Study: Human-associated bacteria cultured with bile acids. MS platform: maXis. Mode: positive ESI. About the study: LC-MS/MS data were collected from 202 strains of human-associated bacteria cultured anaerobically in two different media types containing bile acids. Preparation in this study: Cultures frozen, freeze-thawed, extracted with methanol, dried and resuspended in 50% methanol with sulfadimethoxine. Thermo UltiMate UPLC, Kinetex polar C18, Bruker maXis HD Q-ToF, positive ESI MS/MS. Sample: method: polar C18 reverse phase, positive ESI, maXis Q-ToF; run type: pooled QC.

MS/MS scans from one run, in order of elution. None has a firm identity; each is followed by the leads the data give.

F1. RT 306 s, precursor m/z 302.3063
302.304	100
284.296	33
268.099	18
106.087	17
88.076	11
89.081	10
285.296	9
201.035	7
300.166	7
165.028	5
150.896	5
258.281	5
Ion formula C18H40NO2+; adduct and structure open. This scan alone may not settle the call.
Annotated peaks: m/z 302.304 C18H40NO2+ (precursor) | m/z 284.296 C18H38NO+ loss of H2O | m/z 258.281 C16H36NO+ loss of C2H4O

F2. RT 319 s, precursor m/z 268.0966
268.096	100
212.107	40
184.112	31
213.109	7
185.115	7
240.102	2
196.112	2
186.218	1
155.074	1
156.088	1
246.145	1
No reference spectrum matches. Formula candidates: C16H14NO3+, score 0.87. The first would be C16H13NO3 as [M+H]+. Under C16H14NO3+: peaks explained: 240.102 C15H14NO2+, 212.107 C14H14NO+, 184.112 C13H14N+.

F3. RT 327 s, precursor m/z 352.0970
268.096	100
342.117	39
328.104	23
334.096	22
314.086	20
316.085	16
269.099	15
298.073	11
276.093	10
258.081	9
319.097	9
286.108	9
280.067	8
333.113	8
Likely Coumarin 314, CCOC(=O)c1cc2cc3c4c(c2oc1=O)CCCN4CCC3 (C18H19NO4, [M+K]+). Some main peaks are unassigned, so the spectrum may be mixed.

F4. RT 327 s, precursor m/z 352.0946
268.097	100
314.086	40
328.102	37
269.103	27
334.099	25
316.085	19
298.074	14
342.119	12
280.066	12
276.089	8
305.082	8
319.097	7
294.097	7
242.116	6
Likely Coumarin 314, CCOC(=O)c1cc2cc3c4c(c2oc1=O)CCCN4CCC3 (C18H19NO4, [M+K]+). Some main peaks are unassigned, so the spectrum may be mixed.

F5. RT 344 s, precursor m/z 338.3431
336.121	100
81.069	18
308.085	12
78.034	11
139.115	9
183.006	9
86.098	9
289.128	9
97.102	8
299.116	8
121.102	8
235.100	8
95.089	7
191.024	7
Ion formula probably C22H44NO+. This scan alone may not settle the call. Some main peaks are unassigned, so the spectrum may be mixed.

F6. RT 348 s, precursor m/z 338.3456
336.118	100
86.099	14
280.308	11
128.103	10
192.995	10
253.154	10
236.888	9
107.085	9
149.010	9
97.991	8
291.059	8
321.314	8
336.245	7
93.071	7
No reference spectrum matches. Formula: undetermined. Low-mass fragments fit 107.085 C8H11+.

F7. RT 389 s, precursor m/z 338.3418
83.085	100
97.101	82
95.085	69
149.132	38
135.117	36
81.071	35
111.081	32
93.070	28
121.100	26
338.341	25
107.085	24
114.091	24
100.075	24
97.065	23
Ion C22H44NO+, likely [M+H]+ of C22H43NO; structure open.
Annotated peaks: m/z 338.341 C22H44NO+ (precursor) | m/z 149.132 C11H17+ | m/z 135.117 C10H15+ | m/z 121.100 C9H13+ | m/z 114.091 C6H12NO+ | m/z 111.081 C7H11O+ | m/z 107.085 C8H11+ | m/z 100.075 C5H10NO+ | m/z 97.101 C7H13+ | m/z 97.065 C6H9O+ | m/z 95.085 C7H11+ | m/z 93.070 C7H9+ | m/z 83.085 C6H11+ | m/z 81.071 C6H9+

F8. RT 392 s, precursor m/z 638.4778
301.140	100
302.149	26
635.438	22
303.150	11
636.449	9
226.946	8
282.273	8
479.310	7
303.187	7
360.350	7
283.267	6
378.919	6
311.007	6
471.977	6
Ion formula probably C33H69NO8P+. This scan alone may not settle the call.
Annotated peaks: m/z 479.310 C24H48O7P+ | m/z 301.140 C11H26O7P+

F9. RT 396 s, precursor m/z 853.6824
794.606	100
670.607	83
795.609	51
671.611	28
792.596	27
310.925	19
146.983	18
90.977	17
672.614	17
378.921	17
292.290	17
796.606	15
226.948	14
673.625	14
Probably SM 42:1;O3, C47H95N2O7P, as [M+Na]+. This scan alone may not settle the call.
Annotated peaks: m/z 794.606 C44H86NNaO7P+ loss of C3H9N

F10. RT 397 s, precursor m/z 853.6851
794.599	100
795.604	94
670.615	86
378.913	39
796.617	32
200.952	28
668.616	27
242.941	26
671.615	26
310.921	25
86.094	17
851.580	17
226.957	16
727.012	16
Ion formula probably C49H94N2O7P+. This scan alone may not settle the call.

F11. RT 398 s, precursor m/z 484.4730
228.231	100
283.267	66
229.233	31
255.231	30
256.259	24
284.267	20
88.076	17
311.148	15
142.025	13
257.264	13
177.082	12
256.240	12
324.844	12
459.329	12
Ion formula probably C30H62NO3+. Some main peaks are unassigned, so the spectrum may be mixed.

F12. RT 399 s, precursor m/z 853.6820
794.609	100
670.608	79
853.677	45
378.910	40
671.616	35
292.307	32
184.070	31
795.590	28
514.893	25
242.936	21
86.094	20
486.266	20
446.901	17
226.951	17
Ion formula probably C47H95N2NaO7P+. This scan alone may not settle the call.

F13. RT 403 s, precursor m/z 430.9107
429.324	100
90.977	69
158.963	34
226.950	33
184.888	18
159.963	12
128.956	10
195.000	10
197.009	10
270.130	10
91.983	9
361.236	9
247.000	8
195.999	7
Reads as inorganic or metal-containing ion.

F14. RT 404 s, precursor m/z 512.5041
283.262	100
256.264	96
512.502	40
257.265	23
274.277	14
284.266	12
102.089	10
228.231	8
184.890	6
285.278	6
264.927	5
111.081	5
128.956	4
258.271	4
Ion formula C32H66NO3+; adduct and structure open. This scan alone may not settle the call.
Annotated peaks: m/z 512.502 C32H66NO3+ (precursor) | m/z 285.278 C18H37O2+ | m/z 283.262 C18H35O2+ | m/z 256.264 C16H34NO+ | m/z 111.081 C7H11O+

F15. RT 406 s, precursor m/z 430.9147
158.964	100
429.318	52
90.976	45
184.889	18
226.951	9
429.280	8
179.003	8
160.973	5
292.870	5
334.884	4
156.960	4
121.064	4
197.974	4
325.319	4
Reads as inorganic or metal-containing ion.

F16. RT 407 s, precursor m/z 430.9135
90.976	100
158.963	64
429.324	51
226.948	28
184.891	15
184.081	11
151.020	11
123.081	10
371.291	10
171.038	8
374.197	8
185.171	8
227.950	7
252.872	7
Reads as inorganic or metal-containing ion.

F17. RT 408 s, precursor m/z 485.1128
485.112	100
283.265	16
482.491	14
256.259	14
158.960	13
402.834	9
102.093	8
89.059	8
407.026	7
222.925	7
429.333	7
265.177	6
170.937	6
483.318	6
Ion formula probably C23H21F3N2NaO3S+. Another ion of the same compound would help confirm this.

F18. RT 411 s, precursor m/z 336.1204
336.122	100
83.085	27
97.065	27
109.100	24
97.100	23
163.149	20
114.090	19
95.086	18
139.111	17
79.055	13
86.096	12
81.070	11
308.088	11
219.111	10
Ion formula probably C18H19NNaO4+.
Annotated peaks: m/z 336.122 C18H19NNaO4+ (precursor) | m/z 308.088 C16H15NNaO4+ loss of C2H4 | m/z 139.111 C9H15O+ | m/z 114.090 C6H12NO+ | m/z 109.100 C8H13+ | m/z 97.100 C7H13+ | m/z 97.065 C6H9O+ | m/z 95.086 C7H11+ | m/z 86.096 C5H12N+ | m/z 83.085 C6H11+ | m/z 81.070 C6H9+ | m/z 79.055 C6H7+

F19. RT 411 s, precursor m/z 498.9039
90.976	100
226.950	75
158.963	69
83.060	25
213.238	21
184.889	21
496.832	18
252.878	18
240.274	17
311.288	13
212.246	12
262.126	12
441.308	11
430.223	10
Reads as inorganic or metal-containing ion.

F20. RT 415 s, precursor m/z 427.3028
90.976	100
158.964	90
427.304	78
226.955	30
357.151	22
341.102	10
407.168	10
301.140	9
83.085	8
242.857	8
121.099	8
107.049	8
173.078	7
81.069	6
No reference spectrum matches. Formula: undetermined. Low-mass fragments fit 107.049 C7H7O+, 83.085 C6H11+, 81.069 C6H9+.

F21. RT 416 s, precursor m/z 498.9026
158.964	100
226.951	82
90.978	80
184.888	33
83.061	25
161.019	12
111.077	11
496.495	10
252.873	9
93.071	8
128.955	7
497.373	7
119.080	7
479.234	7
Reads as inorganic or metal-containing ion.
